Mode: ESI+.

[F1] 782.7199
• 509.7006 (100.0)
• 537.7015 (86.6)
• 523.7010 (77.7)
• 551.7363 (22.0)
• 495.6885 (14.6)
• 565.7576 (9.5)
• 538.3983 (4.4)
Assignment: Ion formula probably C48H96NO6+. Retention time: 70.2 min.

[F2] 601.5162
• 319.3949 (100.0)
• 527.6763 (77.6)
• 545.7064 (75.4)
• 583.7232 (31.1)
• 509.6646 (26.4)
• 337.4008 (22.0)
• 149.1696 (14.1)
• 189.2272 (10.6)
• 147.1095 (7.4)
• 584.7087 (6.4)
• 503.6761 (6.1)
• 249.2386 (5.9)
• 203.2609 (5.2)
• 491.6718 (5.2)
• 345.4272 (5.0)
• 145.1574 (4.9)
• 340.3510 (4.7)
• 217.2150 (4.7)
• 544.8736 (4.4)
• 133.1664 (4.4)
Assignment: Ion formula probably C39H69O4+. A better scan would help confirm this. Retention time: 70.1 min.

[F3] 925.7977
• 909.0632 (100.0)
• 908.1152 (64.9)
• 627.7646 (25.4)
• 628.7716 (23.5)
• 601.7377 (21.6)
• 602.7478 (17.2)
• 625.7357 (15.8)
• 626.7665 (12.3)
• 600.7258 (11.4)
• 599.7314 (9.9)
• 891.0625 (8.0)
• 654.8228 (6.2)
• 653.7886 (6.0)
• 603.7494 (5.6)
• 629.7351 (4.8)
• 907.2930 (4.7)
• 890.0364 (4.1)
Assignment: Ion formula probably C59H106NO6+. The selected precursor is its M+1 isotope peak. Retention time: 70.4 min.

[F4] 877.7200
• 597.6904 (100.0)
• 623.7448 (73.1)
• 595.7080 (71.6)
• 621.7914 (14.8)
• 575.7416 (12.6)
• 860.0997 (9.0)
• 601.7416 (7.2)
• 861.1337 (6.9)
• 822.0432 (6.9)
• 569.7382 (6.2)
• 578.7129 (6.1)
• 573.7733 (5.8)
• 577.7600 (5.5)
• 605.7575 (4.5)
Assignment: Ion formula C55H98NaO6+; adduct and structure open. A better scan would help confirm this. Retention time: 70.2 min.

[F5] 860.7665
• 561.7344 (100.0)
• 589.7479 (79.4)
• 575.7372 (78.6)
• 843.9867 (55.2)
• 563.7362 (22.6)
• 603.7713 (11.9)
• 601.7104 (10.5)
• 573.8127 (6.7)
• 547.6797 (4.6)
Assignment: Ion formula C54H102NO6+; adduct and structure open. A better scan would help confirm this. Retention time: 70.3 min.

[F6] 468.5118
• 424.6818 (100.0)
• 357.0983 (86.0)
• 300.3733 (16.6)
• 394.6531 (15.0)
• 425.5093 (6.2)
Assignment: Ion formula C31H66NO+; adduct and structure open. A better scan would help confirm this. Retention time: 70.3 min.

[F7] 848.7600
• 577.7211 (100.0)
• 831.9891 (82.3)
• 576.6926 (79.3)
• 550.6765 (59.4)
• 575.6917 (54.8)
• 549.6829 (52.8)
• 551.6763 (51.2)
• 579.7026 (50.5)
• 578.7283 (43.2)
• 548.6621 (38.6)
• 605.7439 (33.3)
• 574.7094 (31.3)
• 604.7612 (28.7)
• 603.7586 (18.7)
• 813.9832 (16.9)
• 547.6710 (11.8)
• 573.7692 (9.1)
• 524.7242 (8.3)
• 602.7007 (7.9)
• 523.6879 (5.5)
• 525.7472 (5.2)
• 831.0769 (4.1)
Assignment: Ion formula probably C53H100NO6+. The selected precursor is its M+2 isotope peak. Retention time: 70.3 min.

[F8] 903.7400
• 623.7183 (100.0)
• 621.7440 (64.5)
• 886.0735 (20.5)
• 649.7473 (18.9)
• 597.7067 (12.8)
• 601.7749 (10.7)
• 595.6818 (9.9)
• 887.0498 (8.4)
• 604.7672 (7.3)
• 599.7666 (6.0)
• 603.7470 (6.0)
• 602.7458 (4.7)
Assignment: Ion formula C57H100NaO6+; adduct and structure open. A better scan would help confirm this. Retention time: 70.4 min.

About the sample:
Species: Homo sapiens
Instrument: LTQ Orbitrap Velos
Method: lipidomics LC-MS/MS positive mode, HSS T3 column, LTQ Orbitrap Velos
Material: primary human airway epithelial cells
Treatment: icMERS-CoV infection
Time: 36 h
Data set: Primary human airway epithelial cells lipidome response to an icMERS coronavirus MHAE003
